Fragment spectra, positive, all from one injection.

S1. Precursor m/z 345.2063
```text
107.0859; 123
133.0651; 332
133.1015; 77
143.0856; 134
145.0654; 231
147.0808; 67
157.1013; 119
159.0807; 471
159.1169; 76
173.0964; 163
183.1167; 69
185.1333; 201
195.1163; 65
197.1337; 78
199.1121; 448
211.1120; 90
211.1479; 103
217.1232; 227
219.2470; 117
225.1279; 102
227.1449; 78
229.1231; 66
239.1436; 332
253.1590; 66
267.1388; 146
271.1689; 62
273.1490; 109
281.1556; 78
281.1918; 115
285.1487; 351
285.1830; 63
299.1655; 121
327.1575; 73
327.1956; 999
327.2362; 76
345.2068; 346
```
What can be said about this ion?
Ion C21H29O4+, likely [M+H]+ of C21H28O4; structure open. RT = 481 s.
Assigned peaks: 107.0859 = C8H11+ | 133.0651 = C9H9O+ | 133.1015 = C10H13+ | 143.0856 = C11H11+ | 145.0654 = C10H9O+ | 147.0808 = C10H11O+ (C11H18O3 lost) | 157.1013 = C12H13+ (C9H16O4 lost) | 159.0807 = C11H11O+ (C10H18O3 lost) | 159.1169 = C12H15+ (C9H14O4 lost) | 173.0964 = C12H13O+ (C9H16O3 lost) | 183.1167 = C14H15+ (C7H14O4 lost) | 185.1333 = C14H17+ (C7H12O4 lost) | 197.1337 = C15H17+ (C6H12O4 lost) | 199.1121 = C14H15O+ (C7H14O3 lost) | 211.1120 = C15H15O+ (C6H14O3 lost) | 211.1479 = C16H19+ (C5H10O4 lost) | 217.1232 = C14H17O2+ (C7H12O2 lost) | 225.1279 = C16H17O+ (C5H12O3 lost) | 229.1231 = C15H17O2+ (C6H12O2 lost) | 239.1436 = C17H19O+ (C4H10O3 lost) | 253.1590 = C18H21O+ (C3H8O3 lost) | 267.1388 = C18H19O2+ (C3H10O2 lost) | 273.1490 = C17H21O3+ (C4H8O lost) | 281.1556 = C19H21O2+ (C2H8O2 lost) | 281.1918 = C20H25O+ (CH2O2 + H2O lost) | 285.1487 = C18H21O3+ (C3H8O lost) | 299.1655 = C19H23O3+ (C2H6O lost) | 345.2068 = C21H29O4+ (precursor)
Candidates for C21H28O4 [M+H]+, with the chance of each: Methyl 15-hydroxy-7-oxodehydroabietate, COC(=O)C1(C)CCCC2(C)c3ccc(C(C)(C)O)cc3C(=O)CC12, p=8% | CC(C)c1cc2c(cc1C(=O)O)C1(C)CCCC(C)(C(=O)O)C1CC2, p=7% | CC12CCC3c4ccc(O)cc4CCC3C1C(CCC(=O)O)CC2O, p=4% | CCC(C)(O)c1ccc2c(c1)C(=O)CC1C(C)(C(=O)O)CCCC21C (in silico), p=3% | none of these, p=78%

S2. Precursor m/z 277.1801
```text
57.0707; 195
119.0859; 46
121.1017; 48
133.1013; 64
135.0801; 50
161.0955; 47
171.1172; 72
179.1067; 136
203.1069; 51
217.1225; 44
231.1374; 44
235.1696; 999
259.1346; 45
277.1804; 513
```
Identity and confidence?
Ion C17H25O3+, likely [M+H]+ of C17H24O3; structure open. RT = 504 s.
Assigned peaks: 57.0707 = C4H9+ | 119.0859 = C9H11+ (C8H14O3 lost) | 121.1017 = C9H13+ (C8H12O3 lost) | 133.1013 = C10H13+ (C7H12O3 lost) | 135.0801 = C9H11O+ (C8H14O2 lost) | 171.1172 = C13H15+ (C4H10O3 lost) | 179.1067 = C11H15O2+ (C6H10O lost) | 203.1069 = C13H15O2+ (C4H10O lost) | 217.1225 = C14H17O2+ (C3H8O lost) | 235.1696 = C15H23O2+ (C2H2O lost) | 277.1804 = C17H25O3+ (precursor)
Candidates for C17H24O3 [M+H]+, with the chance of each: (2,6-ditert-butyl-4-formylphenyl) acetate, CC(=O)Oc1c(C(C)(C)C)cc(C=O)cc1C(C)(C)C, p=20% | (2,4-ditert-butyl-6-formylphenyl) acetate, CC(=O)Oc1c(C=O)cc(C(C)(C)C)cc1C(C)(C)C, p=5% | (3,6-ditert-butyl-2-formylphenyl) acetate, CC(=O)Oc1c(C(C)(C)C)ccc(C(C)(C)C)c1C=O, p=3% | CC(=O)OC=C1C=C(C(C)(C)C)C(=O)C(C(C)(C)C)=C1, p=3% | none of these, p=69%

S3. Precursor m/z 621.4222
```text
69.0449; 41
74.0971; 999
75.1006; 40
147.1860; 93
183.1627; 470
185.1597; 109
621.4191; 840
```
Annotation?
By mass alone: 74.0971 C4H12N+. Ranked ion formulas (unconfirmed): C33H57N4O7+ (58% of fragment height). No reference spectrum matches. RT = 497 s

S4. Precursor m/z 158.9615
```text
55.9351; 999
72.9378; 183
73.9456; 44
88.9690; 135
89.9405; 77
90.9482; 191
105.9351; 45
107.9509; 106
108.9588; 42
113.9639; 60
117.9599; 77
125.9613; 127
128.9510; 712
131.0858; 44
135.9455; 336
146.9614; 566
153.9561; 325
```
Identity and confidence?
Reads as inorganic or metal-containing ion. RT = 498 s

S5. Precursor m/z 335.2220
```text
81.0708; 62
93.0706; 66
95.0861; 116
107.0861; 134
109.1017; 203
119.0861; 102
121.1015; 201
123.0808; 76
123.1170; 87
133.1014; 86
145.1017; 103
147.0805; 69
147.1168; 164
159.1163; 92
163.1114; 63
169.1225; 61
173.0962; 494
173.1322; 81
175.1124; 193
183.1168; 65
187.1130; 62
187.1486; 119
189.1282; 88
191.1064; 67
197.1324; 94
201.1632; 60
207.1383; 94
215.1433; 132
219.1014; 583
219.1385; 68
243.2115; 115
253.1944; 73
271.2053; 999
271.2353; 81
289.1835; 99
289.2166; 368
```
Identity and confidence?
Ion C20H31O4+, likely [M+H]+ of C20H30O4; structure open. RT = 493 s.
Assigned peaks: 81.0708 = C6H9+ | 93.0706 = C7H9+ | 95.0861 = C7H11+ | 107.0861 = C8H11+ | 109.1017 = C8H13+ | 119.0861 = C9H11+ | 121.1015 = C9H13+ | 123.0808 = C8H11O+ | 123.1170 = C9H15+ | 133.1014 = C10H13+ | 145.1017 = C11H13+ (C9H18O4 lost) | 147.0805 = C10H11O+ (C10H20O3 lost) | 147.1168 = C11H15+ (C9H16O4 lost) | 163.1114 = C11H15O+ (C9H16O3 lost) | 169.1225 = C10H17O2+ (C10H14O2 lost) | 173.0962 = C12H13O+ (C8H18O3 lost) | 173.1322 = C13H17+ (C7H14O4 lost) | 175.1124 = C12H15O+ (C8H16O3 lost) | 183.1168 = C14H15+ (C6H16O4 lost) | 187.1130 = C13H15O+ (C7H16O3 lost) | 187.1486 = C14H19+ (C6H12O4 lost) | 189.1282 = C13H17O+ (C7H14O3 lost) | 191.1064 = C12H15O2+ (C8H16O2 lost) | 207.1383 = C13H19O2+ (C7H12O2 lost) | 215.1433 = C15H19O+ (C5H12O3 lost) | 219.1385 = C14H19O2+ (C6H12O2 lost) | 243.2115 = C18H27+ (C2H4O4 lost) | 289.2166 = C19H29O2+ (CH2O2 lost)

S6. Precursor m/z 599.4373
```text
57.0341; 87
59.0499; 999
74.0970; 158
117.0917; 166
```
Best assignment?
[M+H]+ of C30H62O11; probably PPG (10), CC(O)COC(C)COC(C)COC(C)COC(C)COC(C)COC(C)COC(C)COC(C)COC(C)CO or a near isomer. Likely class: Organooxygen compounds. RT = 497 s.
Assigned peaks: 57.0341 = C3H5O+ | 59.0499 = C3H7O+ | 117.0917 = C6H13O2+
Candidates for C30H62O11 [M+H]+, with the chance of each: PPG (10), CC(O)COC(C)COC(C)COC(C)COC(C)COC(C)COC(C)COC(C)COC(C)COC(C)CO, p=45% | CC(O)COC(C)COC(C)COC(C)COC(C)COCC(C)OCC(C)OCC(C)OCC(C)OCC(C)O, p=11% | none of these, p=44%

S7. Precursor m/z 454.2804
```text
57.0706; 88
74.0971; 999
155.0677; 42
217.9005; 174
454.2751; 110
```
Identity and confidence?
Tentative composition C24H40NO7+. This ion alone may not settle the call. RT = 494 s.
Assigned peaks: 57.0706 = C4H9+ | 74.0971 = C4H12N+

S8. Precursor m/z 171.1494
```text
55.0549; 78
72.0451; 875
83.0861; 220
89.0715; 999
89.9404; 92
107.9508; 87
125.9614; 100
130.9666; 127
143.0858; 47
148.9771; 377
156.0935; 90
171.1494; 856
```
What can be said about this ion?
[M+H]+ of C9H18N2O; best candidate, uncertain: 3-Cyclohexyl-1,1-dimethylurea, CN(C)C(=O)NC1CCCCC1. RT = 499 s.
Assigned peaks: 55.0549 = C4H7+ (C5H12N2O lost) | 72.0451 = C3H6NO+ (C6H13N lost) | 83.0861 = C6H11+ (C3H8N2O lost) | 89.0715 = C3H9N2O+ (C6H10 lost) | 171.1494 = C9H19N2O+ (precursor)
Candidates for C9H18N2O [M+H]+, with the chance of each: 3-Cyclohexyl-1,1-dimethylurea, CN(C)C(=O)NC1CCCCC1, p=55% | none of these, p=45%

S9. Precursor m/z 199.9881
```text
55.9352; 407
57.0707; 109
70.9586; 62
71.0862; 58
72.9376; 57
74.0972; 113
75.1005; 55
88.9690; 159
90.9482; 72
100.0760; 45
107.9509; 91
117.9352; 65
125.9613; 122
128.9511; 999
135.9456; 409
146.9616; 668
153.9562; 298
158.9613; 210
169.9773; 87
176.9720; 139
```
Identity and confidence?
Reads as inorganic or metal-containing ion. RT = 486 s

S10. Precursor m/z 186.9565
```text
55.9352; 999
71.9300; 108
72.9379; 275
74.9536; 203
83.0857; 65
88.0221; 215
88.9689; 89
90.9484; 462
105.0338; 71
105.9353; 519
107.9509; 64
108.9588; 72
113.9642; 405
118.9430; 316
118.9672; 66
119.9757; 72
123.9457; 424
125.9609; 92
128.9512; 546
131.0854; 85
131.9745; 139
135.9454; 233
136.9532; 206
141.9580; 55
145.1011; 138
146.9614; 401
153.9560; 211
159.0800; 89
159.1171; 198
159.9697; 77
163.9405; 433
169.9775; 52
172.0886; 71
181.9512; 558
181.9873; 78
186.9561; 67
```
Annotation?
Reads as inorganic or metal-containing ion. RT = 501 s

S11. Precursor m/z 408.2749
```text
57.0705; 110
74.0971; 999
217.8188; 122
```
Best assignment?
Tentative composition C23H38NO5+. This ion alone may not settle the call. RT = 493 s.
Assigned peaks: 57.0705 = C4H9+ | 74.0971 = C4H12N+

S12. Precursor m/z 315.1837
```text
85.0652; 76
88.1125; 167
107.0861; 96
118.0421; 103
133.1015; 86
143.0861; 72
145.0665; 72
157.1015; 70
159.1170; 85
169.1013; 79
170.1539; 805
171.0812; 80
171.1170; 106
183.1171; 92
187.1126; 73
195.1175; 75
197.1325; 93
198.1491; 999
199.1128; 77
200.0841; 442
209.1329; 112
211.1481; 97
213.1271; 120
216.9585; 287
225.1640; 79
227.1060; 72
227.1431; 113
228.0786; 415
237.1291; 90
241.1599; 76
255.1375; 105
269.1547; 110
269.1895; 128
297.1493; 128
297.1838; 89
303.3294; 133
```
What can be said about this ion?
By mass alone: 171.1170 C13H15+, 169.1013 C13H13+, 159.1170 C12H15+, 157.1015 C12H13+, 143.0861 C11H11+, 133.1015 C10H13+, 107.0861 C8H11+, 88.1125 C5H14N+, 85.0652 C5H9O+. No confident formula. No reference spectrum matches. RT = 503 s

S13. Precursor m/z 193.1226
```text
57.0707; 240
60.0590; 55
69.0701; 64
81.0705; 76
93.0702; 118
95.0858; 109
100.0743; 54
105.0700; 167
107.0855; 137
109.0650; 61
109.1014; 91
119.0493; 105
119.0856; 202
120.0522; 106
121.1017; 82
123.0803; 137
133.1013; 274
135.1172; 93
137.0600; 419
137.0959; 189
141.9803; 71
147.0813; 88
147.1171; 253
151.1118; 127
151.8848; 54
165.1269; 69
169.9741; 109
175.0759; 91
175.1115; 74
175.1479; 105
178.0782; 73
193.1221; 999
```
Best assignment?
Ion C12H17O2+, likely [M+H]+ of C12H16O2; structure open. RT = 483 s.
Assigned peaks: 57.0707 = C4H9+ (C8H8O2 lost) | 69.0701 = C5H9+ (C7H8O2 lost) | 81.0705 = C6H9+ (C6H8O2 lost) | 93.0702 = C7H9+ (C5H8O2 lost) | 95.0858 = C7H11+ (C5H6O2 lost) | 105.0700 = C8H9+ (C4H8O2 lost) | 107.0855 = C8H11+ (C4H6O2 lost) | 109.0650 = C7H9O+ (C5H8O lost) | 109.1014 = C8H13+ (C4H4O2 lost) | 119.0493 = C8H7O+ (C4H10O lost) | 119.0856 = C9H11+ (C3H6O2 lost) | 121.1017 = C9H13+ (C3H4O2 lost) | 123.0803 = C8H11O+ (C4H6O lost) | 133.1013 = C10H13+ (C2H4O2 lost) | 135.1172 = C10H15+ (C2H2O2 lost) | 137.0600 = C8H9O2+ (C4H8 lost) | 137.0959 = C9H13O+ (C3H4O lost) | 147.0813 = C10H11O+ (C2H6O lost) | 147.1171 = C11H15+ (CH2O2 lost) | 151.1118 = C10H15O+ (C2H2O lost) | 175.1115 = C12H15O+ (H2O lost) | 193.1221 = C12H17O2+ (precursor)

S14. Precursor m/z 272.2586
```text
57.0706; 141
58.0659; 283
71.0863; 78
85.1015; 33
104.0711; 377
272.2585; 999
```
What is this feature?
[M+H]+ of C16H33NO2; probably 2-(Dodecyldimethylammonio)acetate, CCCCCCCCCCCC[N+](C)(C)CC(=O)[O-] or a near isomer. RT = 485 s.
Assigned peaks: 57.0706 = C4H9+ | 58.0659 = C3H8N+ | 71.0863 = C5H11+ | 85.1015 = C6H13+ (C10H21NO2 lost) | 104.0711 = C4H10NO2+ (C12H24 lost) | 272.2585 = C16H34NO2+ (precursor)
Candidates for C16H33NO2 [M+H]+, with the chance of each: 2-(Dodecyldimethylammonio)acetate, CCCCCCCCCCCC[N+](C)(C)CC(=O)[O-], p=82% | none of these, p=18%

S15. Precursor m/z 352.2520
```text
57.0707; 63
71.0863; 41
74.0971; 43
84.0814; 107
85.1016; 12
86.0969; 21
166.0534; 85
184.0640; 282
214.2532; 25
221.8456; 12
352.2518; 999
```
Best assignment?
The ion is C17H38NO4S+. RT = 488 s.
Assigned peaks: 57.0707 = C4H9+ | 71.0863 = C5H11+ | 74.0971 = C4H12N+ | 84.0814 = C5H10N+ | 85.1016 = C6H13+ | 86.0969 = C5H12N+ | 166.0534 = C5H12NO3S+ (C12H26O lost) | 184.0640 = C5H14NO4S+ (C12H24 lost) | 214.2532 = C14H32N+ (C3H6O4S lost) | 352.2518 = C17H38NO4S+ (precursor)
Candidates for C17H37NO4S [M+H]+, with the chance of each: dodecyl-(2-hydroxy-3-sulfopropyl)-dimethylazanium, CCCCCCCCCCCC[N+](C)(C)CC(O)CS(=O)(=O)[O-], p=30% | none of these, p=70%

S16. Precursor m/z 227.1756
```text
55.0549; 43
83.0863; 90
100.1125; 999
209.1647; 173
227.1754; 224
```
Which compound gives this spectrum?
[M+H]+ of C12H22N2O2; best candidate, uncertain: 1,8-diazacyclotetradecane-2,7-dione, O=C1CCCCC(=O)NCCCCCCN1. RT = 492 s.
Assigned peaks: 55.0549 = C4H7+ (C8H16N2O2 lost) | 83.0863 = C6H11+ (C6H12N2O2 lost) | 100.1125 = C6H14N+ (C6H9NO2 lost) | 209.1647 = C12H21N2O+ (H2O lost) | 227.1754 = C12H23N2O2+ (precursor)
Candidates for C12H22N2O2 [M+H]+, with the chance of each: 1,8-diazacyclotetradecane-2,7-dione, O=C1CCCCC(=O)NCCCCCCN1, p=62% | none of these, p=38%

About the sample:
Source given for the study: environmental samples
MS platform: Q Exactive HF
Preparation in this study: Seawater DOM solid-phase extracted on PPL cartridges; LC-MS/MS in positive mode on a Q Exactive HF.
Extract: PPL solid-phase extraction
Material: seawater dissolved organic matter
Setting: incubation experiment E3
Method: LC-MS/MS positive mode, Q Exactive HF
Data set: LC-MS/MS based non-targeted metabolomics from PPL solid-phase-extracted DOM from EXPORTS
Keywords: DOM, LC-MS/MS
